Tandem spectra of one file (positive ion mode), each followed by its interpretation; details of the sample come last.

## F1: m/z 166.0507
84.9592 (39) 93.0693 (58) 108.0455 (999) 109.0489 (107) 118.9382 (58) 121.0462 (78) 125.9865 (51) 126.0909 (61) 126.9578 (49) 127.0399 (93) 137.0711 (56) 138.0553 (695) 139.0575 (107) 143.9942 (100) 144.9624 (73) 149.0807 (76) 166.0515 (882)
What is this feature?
C8H8NO3+; most likely C8H7NO3 as [M+H]+. No structure assigned. This scan alone may not settle the call. (p = 0.84). RT 1.3 min.
Ranked candidates for C8H7NO3 [M+H]+: N-(1,3-benzodioxol-5-yl)formamide, O=CNc1ccc2c(c1)OCO2 0.07; 3-oxo-1,4-dihydropyrrolo[2,1-c][1,4]oxazine-6-carbaldehyde, O=Cc1ccc2n1CC(=O)OC2 0.03; 6-amino-1,3-benzodioxole-5-carbaldehyde, Nc1cc2c(cc1C=O)OCO2 0.03; not listed 0.87
Peaks: 108.0455: C6H6NO+ (loss of C2H2O2); 127.0399: C6H7O3+ (loss of C2HN); 138.0553: C7H8NO2+ (loss of CO); 166.0515: precursor

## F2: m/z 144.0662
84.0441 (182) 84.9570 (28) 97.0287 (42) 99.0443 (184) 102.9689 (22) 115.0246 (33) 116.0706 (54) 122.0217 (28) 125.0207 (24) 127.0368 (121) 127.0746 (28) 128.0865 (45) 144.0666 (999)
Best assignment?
C6H10NO3+; most likely C6H9NO3 as [M+H]+. No structure assigned. (p = 0.88). RT 0.9 min.
Peaks: 84.0441: C4H6NO+ (loss of C2H4O2); 97.0287: C5H5O2+ (loss of CH5NO); 99.0443: C5H7O2+ (loss of CH3NO); 116.0706: C5H10NO2+ (loss of CO); 144.0666: precursor

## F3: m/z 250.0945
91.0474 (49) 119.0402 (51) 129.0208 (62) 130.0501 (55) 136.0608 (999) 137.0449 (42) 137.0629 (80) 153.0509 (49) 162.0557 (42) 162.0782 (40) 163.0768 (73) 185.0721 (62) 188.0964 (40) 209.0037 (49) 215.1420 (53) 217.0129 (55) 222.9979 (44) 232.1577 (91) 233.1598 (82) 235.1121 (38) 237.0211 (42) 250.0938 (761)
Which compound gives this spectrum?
C10H12N5O3+; most likely C10H11N5O3 as [M+H]+. No structure assigned. This scan alone may not settle the call. (p = 0.79). RT 0.7 min.
Ranked candidates for C10H11N5O3 [M+H]+: Nc1ncnc2c1ncn2C1OC(CO)C=C1O 0.09; Nc1ncnc2c1ncn2C1C=C(O)C(CO)O1 (in silico) 0.05; Nc1ncnc2c1ncn2C1OC(CO)C2OC21 0.03; not listed 0.83
Peaks: 130.0501: C5H8NO3+; 136.0608: C5H6N5+; 137.0449: C5H5N4O+; 162.0782: C7H8N5+ (loss of C3H4O3); 250.0938: precursor

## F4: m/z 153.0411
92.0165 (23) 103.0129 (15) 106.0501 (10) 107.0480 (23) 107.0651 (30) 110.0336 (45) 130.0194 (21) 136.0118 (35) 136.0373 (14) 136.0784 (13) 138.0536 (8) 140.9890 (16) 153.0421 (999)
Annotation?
C5H5N4O2+; most likely C5H4N4O2 as [M+H]+. No structure assigned. RT 0.4 min.

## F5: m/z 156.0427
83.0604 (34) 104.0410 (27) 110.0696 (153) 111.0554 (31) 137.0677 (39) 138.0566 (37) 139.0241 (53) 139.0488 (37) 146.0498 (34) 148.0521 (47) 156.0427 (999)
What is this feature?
Unassigned. RT 0.3 min.

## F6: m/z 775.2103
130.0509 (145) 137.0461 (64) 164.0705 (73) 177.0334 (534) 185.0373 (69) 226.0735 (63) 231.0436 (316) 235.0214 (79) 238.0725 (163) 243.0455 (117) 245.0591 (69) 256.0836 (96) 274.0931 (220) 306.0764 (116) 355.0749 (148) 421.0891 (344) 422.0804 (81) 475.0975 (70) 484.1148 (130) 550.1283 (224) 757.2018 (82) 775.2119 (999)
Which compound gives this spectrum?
Tentative composition C26H43N6O17S2+. (p = 0.59). RT 0.6 min.
Ranked candidates for C26H42N6O17S2 [M+H]+: NC(CCC(=O)NC(CSSCC(NC(=O)CCC(NCC(=O)C(O)C(O)C(O)CO)C(=O)O)C(=O)NCC(=O)O)C(=O)NCC(=O)O)C(=O)O (in silico) 0.17; not listed 0.83
Peaks: 130.0509: C5H8NO3+; 164.0705: C9H10NO2+; 185.0373: C7H9N2O2S+; 757.2018: C26H41N6O16S2+ (loss of H2O); 775.2119: precursor

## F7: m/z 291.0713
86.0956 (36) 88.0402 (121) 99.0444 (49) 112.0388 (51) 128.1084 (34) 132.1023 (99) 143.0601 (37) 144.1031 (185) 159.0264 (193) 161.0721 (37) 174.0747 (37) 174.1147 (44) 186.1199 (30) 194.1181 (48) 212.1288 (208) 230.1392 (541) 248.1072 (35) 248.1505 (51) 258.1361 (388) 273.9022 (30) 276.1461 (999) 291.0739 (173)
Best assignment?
Tentative composition C10H12N4NaO5+. Much of the strong signal is not assigned to this ion. RT 0.7 min.

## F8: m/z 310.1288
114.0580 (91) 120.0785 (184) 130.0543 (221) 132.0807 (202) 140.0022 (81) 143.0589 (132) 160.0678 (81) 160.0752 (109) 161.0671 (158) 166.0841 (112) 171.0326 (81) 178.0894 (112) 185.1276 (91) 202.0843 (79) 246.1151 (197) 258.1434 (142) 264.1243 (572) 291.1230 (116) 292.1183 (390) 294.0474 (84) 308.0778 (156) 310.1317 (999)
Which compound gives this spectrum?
The ion is C15H20NO6+. RT 0.6 min.

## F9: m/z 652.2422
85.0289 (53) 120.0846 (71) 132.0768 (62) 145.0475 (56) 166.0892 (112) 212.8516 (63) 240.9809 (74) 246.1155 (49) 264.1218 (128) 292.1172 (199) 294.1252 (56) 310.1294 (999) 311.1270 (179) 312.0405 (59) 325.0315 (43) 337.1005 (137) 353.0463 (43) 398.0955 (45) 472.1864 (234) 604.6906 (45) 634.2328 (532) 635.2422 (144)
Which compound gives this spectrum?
Tentative composition C27H42NO17+. (p = 0.57). RT 1.3 min.
Peaks: 85.0289: C4H5O2+; 264.1218: C14H18NO4+; 292.1172: C15H18NO5+; 310.1294: C15H20NO6+; 311.1270: C19H19O4+; 312.0405: C5H14NO14+; 398.0955: C13H20NO13+; 634.2328: C27H40NO16+ (loss of H2O); 635.2422: C27H41NO16+•

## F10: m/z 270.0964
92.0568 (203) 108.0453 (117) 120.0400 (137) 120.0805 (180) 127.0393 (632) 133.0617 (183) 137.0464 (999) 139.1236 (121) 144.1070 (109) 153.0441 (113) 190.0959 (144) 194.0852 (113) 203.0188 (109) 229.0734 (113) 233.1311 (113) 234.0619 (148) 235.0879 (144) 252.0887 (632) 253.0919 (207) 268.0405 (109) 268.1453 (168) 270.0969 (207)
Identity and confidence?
Tentative composition C12H16NO6+. This scan alone may not settle the call. (p = 0.71). RT 0.9 min.
Peaks: 108.0453: C6H6NO+; 120.0805: C8H10N+; 127.0393: C6H7O3+; 137.0464: C7H7NO2+•; 252.0887: C12H14NO5+ (loss of H2O); 270.0969: precursor

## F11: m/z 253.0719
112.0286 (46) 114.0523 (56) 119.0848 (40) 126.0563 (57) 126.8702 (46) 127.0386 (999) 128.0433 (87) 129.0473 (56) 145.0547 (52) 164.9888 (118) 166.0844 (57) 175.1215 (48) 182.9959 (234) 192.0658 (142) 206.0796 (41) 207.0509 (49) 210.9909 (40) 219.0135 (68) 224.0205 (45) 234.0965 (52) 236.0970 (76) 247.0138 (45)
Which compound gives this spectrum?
Tentative composition C12H13O6+. This scan alone may not settle the call. (p = 0.84). RT 1.3 min.
Peaks: 127.0386: C6H7O3+

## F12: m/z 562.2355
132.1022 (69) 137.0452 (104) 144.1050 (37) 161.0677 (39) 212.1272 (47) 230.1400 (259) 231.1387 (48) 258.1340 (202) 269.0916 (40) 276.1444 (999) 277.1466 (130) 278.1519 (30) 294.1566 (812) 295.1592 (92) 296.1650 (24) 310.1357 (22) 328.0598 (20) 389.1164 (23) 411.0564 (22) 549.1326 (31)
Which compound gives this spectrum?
Tentative formulas, best first: C21H40NO16+, score 0.44. RT 0.6 min.

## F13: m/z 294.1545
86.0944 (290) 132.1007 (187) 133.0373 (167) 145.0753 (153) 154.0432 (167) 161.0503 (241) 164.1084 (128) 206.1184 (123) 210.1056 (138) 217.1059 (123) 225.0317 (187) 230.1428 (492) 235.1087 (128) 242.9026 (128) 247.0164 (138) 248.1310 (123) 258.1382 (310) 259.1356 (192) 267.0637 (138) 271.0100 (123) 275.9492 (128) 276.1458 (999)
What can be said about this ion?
The ion is C12H24NO7+. This scan alone may not settle the call. Much of the strong signal is not assigned to this ion. RT 0.9 min.

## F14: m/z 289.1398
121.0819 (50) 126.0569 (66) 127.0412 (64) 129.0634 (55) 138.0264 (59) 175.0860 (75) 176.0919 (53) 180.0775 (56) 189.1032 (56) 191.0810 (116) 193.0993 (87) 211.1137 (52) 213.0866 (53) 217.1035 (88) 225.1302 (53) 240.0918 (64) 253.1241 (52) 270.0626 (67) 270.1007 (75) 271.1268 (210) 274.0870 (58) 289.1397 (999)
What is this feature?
Tentative composition C12H21N2O6+. RT 0.6 min.

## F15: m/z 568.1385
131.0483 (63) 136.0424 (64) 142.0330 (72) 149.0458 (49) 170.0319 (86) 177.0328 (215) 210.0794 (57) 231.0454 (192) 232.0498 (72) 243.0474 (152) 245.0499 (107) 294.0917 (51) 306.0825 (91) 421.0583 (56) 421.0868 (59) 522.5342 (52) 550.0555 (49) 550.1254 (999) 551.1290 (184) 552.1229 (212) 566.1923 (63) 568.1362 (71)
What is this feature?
Mass differences fit H2O to 550.1254. Tentative formulas, best first: C27H26N3O9S+, score 0.12. RT 1.3 min.

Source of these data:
Species: Mus musculus
Mass spectrometer: maXis
Preparation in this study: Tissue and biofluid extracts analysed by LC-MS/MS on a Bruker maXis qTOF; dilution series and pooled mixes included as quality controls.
Material: liver
Treatment: poly I:C, no Streptococcus
Title: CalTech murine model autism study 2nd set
